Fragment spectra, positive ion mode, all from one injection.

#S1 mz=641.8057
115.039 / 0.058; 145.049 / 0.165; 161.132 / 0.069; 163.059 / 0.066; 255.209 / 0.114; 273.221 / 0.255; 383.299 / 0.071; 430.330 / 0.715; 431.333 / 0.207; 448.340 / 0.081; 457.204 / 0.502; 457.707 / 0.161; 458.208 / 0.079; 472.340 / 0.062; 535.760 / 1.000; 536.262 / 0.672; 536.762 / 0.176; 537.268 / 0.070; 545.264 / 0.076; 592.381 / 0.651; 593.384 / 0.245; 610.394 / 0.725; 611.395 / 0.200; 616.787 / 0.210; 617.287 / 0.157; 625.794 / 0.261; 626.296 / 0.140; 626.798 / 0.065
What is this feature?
Small ions: 161.132 C12H17+, 115.039 C5H7O3+. It comes off at 4.2 min.

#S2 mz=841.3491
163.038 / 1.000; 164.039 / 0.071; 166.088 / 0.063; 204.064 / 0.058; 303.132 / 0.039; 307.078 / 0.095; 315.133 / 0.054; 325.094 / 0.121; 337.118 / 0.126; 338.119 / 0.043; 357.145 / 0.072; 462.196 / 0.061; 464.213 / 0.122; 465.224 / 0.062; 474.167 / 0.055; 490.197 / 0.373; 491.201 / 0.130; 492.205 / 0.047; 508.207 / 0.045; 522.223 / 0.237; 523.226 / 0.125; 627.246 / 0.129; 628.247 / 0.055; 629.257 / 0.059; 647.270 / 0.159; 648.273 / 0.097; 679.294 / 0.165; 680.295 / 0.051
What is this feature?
Ion formula probably C41H53N4O15+. Confidence 0.71. It comes off at 4.2 min.
Ranked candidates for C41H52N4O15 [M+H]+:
- COC(=O)C1C(=O)c2c([nH]c(Cc3[nH]c(C=O)c(C)c3CCOC3OC(CO)C(O)C(O)C3O)c2C)C1c1[nH]c(CC2NC(=O)C(C(O)CO)=C2C)c(C)c1CCC(=O)O: 28%
- something else: 72%
Annotated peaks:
- 163.038 = C9H7O3+
- 315.133 = C17H19N2O4+
- 464.213 = C20H34NO11+
- 474.167 = C26H24N3O6+
- 490.197 = C27H28N3O6+

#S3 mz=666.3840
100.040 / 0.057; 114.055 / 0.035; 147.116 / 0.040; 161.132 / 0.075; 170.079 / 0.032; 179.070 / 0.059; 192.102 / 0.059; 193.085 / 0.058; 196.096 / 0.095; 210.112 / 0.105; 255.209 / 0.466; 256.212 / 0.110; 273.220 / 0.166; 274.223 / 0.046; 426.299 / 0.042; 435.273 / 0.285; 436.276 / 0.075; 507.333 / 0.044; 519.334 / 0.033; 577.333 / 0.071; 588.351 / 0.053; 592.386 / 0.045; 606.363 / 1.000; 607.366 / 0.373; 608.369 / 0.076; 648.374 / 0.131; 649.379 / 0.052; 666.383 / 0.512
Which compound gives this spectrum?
Ion formula probably C35H56NO11+. Confidence 0.59. It comes off at 4.2 min.
Ranked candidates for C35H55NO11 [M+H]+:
- CC(=O)OC1CC(C(=O)O)CNC12OC1CC3C4CCC5CC(OC6OC(CO)C(O)C(O)C6O)CCC5(C)C4CCC3(C)C1C2C (in silico): 11%
- something else: 89%
Annotated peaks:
- 100.040 = C4H6NO2+
- 161.132 = C12H17+
- 179.070 = C10H11O3+
- 192.102 = C11H14NO2+
- 193.085 = C11H13O3+
- 196.096 = C10H14NO3+
- 210.112 = C11H16NO3+
- 255.209 = C19H27+
- 273.220 = C19H29O+
- 426.299 = C27H40NO3+
- 435.273 = C25H39O6+
- 507.333 = C29H47O7+
- 577.333 = C32H49O9+ loss of C3H7NO2
- 588.351 = C33H50NO8+ loss of C2H6O3
- 592.386 = C33H54NO8+ loss of C2H2O3
- 606.363 = C33H52NO9+ loss of C2H4O2
- 648.374 = C35H54NO10+ loss of H2O
- 666.383 = precursor

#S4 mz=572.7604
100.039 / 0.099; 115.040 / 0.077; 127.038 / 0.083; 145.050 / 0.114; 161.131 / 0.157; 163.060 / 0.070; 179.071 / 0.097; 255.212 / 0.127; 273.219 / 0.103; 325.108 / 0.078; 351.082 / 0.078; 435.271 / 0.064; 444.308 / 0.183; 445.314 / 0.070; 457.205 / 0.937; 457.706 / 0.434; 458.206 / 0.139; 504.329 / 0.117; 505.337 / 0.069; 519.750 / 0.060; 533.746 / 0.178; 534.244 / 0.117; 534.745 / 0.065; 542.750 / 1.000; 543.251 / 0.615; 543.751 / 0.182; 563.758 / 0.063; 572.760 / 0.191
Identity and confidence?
Neutral losses: CH2O to 542.750. Small ions: 100.039 C4H6NO2+. It comes off at 4.2 min.

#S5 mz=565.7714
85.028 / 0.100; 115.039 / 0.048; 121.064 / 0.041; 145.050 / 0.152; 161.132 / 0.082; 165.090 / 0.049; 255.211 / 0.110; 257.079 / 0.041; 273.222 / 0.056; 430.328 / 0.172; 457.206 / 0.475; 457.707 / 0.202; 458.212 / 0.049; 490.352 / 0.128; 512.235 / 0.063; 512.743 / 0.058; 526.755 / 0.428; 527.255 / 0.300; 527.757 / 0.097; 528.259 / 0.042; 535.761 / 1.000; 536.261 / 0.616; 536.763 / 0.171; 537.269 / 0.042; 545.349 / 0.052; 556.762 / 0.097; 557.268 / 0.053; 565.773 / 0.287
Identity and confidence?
Neutral losses: CH2O to 535.761. Small ions: 161.132 C12H17+, 85.028 C4H5O2+. It comes off at 4.2 min.

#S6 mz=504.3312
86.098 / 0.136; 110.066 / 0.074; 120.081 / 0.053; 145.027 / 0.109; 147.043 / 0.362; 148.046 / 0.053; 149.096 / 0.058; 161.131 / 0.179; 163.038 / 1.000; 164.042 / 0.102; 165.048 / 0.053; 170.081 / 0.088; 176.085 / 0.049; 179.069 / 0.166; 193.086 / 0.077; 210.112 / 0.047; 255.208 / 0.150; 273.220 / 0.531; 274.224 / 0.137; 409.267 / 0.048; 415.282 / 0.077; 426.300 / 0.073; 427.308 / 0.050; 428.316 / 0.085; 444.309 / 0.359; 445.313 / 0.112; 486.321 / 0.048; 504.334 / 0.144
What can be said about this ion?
Ion formula probably C29H46NO6+. Confidence 0.80. It comes off at 4.2 min.
Annotated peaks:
- 86.098 = C5H12N+
- 120.081 = C8H10N+
- 145.027 = C9H5O2+
- 147.043 = C9H7O2+
- 149.096 = C10H13O+
- 161.131 = C12H17+
- 163.038 = C9H7O3+
- 170.081 = C8H12NO3+
- 179.069 = C10H11O3+
- 193.086 = C11H13O3+
- 210.112 = C11H16NO3+
- 255.208 = C19H27+
- 273.220 = C19H29O+
- 415.282 = C26H39O4+ loss of C3H7NO2
- 426.300 = C27H40NO3+ loss of C2H6O3
- 428.316 = C27H42NO3+ loss of C2H4O3
- 444.309 = C27H42NO4+ loss of C2H4O2
- 486.321 = C29H44NO5+ loss of H2O
- 504.334 = precursor

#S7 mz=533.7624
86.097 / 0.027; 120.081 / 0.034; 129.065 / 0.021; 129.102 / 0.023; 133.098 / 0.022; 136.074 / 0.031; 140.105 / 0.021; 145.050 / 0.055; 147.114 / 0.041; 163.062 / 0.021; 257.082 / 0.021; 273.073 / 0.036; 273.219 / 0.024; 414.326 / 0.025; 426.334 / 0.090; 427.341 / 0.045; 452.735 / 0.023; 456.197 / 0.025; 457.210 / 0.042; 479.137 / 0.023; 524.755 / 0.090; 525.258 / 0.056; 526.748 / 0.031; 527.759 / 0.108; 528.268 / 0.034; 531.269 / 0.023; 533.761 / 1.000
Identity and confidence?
Small ions: 120.081 C8H10N+, 86.097 C5H12N+. It comes off at 4.3 min.

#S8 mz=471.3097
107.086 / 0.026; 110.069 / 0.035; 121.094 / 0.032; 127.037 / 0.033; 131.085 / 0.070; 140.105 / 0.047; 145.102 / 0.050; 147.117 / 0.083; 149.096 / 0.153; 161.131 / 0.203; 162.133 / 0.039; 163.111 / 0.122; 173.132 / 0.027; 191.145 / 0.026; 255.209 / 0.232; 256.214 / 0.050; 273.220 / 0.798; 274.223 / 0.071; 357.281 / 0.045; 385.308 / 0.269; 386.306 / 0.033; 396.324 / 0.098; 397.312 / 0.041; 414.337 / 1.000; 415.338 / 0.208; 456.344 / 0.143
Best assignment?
Neutral losses: C3H2O3 to 385.308. Small ions: 147.117 C11H15+, 145.102 C11H13+. It comes off at 4.3 min.

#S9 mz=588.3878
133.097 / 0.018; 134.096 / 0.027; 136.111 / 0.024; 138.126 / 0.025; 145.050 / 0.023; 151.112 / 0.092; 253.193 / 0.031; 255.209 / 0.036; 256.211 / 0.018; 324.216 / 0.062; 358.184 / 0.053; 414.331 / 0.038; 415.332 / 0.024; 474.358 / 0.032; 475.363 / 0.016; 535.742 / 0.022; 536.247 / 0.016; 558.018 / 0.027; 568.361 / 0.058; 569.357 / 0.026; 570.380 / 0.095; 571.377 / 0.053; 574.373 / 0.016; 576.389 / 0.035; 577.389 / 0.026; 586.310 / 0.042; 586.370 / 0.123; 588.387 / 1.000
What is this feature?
Candidate ion formulas, none certain: C34H54NO7+ 0.59; C27H59NO10P+ 0.24; C32H55NNaO7+ 0.15. Under C34H54NO7+: assigned ions: 574.373 C33H52NO7+, 570.380 C34H52NO6+, 474.358 C29H48NO4+, 415.332 C31H43+, 358.184 C17H28NO7+, 324.216 C18H30NO4+, 255.209 C19H27+, 253.193 C19H25+, 151.112 C10H15O+, 145.050 C6H9O4+, 138.126 C9H16N+, 136.111 C9H14N+, 134.096 C9H12N+. Neutral losses: H2O to 570.380. It comes off at 4.3 min.

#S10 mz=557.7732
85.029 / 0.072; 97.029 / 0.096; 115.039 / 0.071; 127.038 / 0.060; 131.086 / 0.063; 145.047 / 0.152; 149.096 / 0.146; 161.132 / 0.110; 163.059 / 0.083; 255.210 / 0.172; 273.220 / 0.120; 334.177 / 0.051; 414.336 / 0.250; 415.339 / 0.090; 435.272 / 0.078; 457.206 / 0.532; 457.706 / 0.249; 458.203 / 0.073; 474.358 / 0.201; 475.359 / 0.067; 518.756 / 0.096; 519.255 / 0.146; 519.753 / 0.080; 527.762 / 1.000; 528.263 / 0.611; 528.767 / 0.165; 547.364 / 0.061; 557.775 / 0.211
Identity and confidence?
Neutral losses: CH2O to 527.762. Small ions: 161.132 C12H17+, 131.086 C10H11+, 115.039 C5H7O3+, 97.029 C5H5O2+, 85.029 C4H5O2+. It comes off at 4.3 min.

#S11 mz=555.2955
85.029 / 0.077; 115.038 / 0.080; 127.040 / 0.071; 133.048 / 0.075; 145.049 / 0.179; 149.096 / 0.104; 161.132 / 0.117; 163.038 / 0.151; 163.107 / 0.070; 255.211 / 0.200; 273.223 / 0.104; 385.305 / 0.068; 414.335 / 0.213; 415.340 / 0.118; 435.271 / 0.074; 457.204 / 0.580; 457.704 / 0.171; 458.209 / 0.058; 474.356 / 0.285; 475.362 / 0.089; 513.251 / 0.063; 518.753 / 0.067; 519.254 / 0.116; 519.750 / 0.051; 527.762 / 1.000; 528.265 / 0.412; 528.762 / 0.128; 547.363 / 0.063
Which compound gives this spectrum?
Small ions: 161.132 C12H17+, 85.029 C4H5O2+. It comes off at 4.3 min.

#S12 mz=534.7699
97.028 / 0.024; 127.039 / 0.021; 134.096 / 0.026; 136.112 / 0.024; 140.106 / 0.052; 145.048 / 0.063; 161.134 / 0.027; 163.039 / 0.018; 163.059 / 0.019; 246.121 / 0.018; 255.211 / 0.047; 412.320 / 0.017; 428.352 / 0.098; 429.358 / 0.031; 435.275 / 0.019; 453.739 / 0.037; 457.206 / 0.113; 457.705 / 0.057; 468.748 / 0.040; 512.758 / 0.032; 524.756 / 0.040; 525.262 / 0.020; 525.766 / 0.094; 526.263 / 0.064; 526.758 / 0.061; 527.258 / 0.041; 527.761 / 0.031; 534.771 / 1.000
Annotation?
Small ions: 136.112 C9H14N+, 134.096 C9H12N+. It comes off at 4.3 min.

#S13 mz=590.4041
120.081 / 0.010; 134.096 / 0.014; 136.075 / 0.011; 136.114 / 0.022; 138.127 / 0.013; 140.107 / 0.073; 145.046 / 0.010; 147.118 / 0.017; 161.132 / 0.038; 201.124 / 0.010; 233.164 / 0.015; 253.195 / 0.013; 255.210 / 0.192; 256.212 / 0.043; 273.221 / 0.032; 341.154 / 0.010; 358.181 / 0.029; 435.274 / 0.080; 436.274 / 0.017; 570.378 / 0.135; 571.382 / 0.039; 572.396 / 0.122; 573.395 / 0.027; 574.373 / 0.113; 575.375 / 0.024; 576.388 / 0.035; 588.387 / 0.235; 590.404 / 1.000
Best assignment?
Neutral losses: H2O to 572.396. Small ions: 147.118 C11H15+, 138.127 C9H16N+. It comes off at 4.3 min.

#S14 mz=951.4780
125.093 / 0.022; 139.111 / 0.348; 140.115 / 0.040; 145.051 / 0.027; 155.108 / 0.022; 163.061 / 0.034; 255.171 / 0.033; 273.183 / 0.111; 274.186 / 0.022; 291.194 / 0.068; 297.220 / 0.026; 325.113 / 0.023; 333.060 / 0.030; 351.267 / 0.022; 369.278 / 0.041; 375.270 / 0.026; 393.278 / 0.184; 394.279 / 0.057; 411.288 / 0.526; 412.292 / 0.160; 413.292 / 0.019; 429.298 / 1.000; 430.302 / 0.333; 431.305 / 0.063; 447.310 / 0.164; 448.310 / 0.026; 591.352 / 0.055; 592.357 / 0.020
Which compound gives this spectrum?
C45H75O21+; most likely C45H74O21 as [M+H]+. No structure assigned. Class: Steroids and steroid derivatives. Confidence 0.80. It comes off at 4.4 min.
Annotated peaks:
- 139.111 = C9H15O+
- 273.183 = C18H25O2+
- 291.194 = C18H27O3+
- 369.278 = C25H37O2+
- 393.278 = C27H37O2+
- 411.288 = C27H39O3+
- 429.298 = C27H41O4+
- 447.310 = C27H43O5+
- 591.352 = C33H51O9+

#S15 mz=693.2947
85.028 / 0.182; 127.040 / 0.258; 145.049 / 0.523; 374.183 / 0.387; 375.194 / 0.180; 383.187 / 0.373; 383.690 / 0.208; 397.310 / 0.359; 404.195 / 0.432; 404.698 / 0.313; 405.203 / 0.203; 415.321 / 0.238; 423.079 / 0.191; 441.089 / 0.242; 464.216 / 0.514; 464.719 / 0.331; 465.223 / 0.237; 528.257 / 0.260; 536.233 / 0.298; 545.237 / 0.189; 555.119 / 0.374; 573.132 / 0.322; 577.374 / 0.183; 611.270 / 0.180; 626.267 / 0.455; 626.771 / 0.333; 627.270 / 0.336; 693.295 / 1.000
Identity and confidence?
Small ions: 85.028 C4H5O2+. It comes off at 4.4 min.

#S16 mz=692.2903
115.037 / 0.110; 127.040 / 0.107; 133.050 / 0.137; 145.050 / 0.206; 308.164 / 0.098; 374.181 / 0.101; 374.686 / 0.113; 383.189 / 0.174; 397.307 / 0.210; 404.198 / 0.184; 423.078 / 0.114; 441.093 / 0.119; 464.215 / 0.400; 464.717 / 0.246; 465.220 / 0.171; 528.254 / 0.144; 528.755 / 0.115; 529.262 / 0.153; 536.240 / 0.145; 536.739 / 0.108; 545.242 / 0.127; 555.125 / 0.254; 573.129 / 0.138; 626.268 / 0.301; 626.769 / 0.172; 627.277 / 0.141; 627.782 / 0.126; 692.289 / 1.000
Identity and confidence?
Not annotated. It comes off at 4.4 min.

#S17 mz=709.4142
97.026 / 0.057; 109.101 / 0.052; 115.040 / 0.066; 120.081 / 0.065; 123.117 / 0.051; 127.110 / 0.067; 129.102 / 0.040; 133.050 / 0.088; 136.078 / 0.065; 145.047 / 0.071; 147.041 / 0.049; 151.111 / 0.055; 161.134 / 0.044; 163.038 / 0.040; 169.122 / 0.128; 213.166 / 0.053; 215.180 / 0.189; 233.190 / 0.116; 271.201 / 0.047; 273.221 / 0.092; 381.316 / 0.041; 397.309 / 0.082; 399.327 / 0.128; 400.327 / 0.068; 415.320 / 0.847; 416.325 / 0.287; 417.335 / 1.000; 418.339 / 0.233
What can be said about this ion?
Ion formula probably C38H61O12+. Confidence 0.84. It comes off at 4.4 min.
Ranked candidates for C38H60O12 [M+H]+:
- CC1CCC2(OC1)OC1CC3C4CC=C5CC(OC6OC(CO)C(O)C(O)C6OC6OCC(O)C(O)C6O)CCC5(C)C4CCC3(C)C1C2C: 21%
- Sprengerinin A, CC1CCC2(OC1)OC1CC3C4CC=C5CC(OC6OC(CO)C(OC7OCC(O)C(O)C7O)C(O)C6O)CCC5(C)C4CCC3(C)C1C2C: 18%
- CC1CCC2(OC1)OC1CC3C4CC=C5CC(OC6OC(COC7OCC(O)C(O)C7O)C(O)C(O)C6O)CCC5(C)C4CCC3(C)C1C2C: 4%
- CC1CCC2(OC1)OC1CC3C4CC=C5CC(OC6OC(CO)C(O)C(OC7OCC(O)C(O)C7O)C6O)CCC5(C)C4CCC3(C)C1C2C: 4%
- something else: 53%
Annotated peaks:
- 109.101 = C8H13+
- 115.040 = C5H7O3+
- 123.117 = C9H15+
- 133.050 = C5H9O4+
- 151.111 = C10H15O+
- 163.038 = C9H7O3+
- 169.122 = C10H17O2+
- 215.180 = C16H23+
- 233.190 = C16H25O+
- 273.221 = C19H29O+
- 381.316 = C27H41O+
- 397.309 = C27H41O2+
- 399.327 = C27H43O2+
- 415.320 = C27H43O3+
- 417.335 = C27H45O3+

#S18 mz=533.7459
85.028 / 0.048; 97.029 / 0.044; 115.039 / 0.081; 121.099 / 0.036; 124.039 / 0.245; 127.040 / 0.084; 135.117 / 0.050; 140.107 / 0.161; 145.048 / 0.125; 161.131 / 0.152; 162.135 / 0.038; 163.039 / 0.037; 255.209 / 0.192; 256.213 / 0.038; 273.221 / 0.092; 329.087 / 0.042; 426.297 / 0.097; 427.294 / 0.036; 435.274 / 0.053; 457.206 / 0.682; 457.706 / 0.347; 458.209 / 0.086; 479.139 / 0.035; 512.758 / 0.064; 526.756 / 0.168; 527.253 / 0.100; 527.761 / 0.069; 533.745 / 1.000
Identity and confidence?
Small ions: 135.117 C10H15+, 115.039 C5H7O3+, 85.028 C4H5O2+. It comes off at 4.5 min.

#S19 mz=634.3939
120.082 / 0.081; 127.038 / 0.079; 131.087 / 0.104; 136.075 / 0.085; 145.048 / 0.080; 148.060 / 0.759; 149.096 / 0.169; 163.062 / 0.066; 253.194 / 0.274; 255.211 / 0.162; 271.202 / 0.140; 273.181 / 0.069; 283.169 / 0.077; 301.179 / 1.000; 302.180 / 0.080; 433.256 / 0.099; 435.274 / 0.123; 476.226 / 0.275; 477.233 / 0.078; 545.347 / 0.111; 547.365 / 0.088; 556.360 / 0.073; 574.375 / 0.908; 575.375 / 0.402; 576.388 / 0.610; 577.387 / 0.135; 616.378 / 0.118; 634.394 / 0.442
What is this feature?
Ion formula probably C35H56NO9+. Confidence 0.53. It comes off at 4.5 min.
Annotated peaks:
- 127.038 = C6H7O3+
- 136.075 = C8H10NO+
- 145.048 = C6H9O4+
- 148.060 = C5H10NO4+
- 149.096 = C10H13O+
- 253.194 = C19H25+
- 255.211 = C19H27+
- 283.169 = C19H23O2+
- 301.179 = C19H25O3+
- 433.256 = C25H37O6+
- 435.274 = C25H39O6+
- 476.226 = C25H34NO8+
- 545.347 = C32H49O7+ loss of C3H7NO2
- 556.360 = C33H50NO6+ loss of C2H6O3
- 574.375 = C33H52NO7+ loss of C2H4O2
- 576.388 = C33H54NO7+ loss of C2H2O2
- 616.378 = C35H54NO8+ loss of H2O
- 634.394 = precursor

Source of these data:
Source given for the study: food metagenome
Instrument: maXis
Preparation in this study: Standard ethanol extraction of food; C18 reversed-phase UHPLC, Bruker maXis Impact QTOF, positive polarity LC-MS/MS.
Extract: ethanol
Material: Tomatoes_raw
Method: C18 UHPLC, positive mode, maXis Impact
Title: GFOP - Food - plate26 fruit/veg mixed
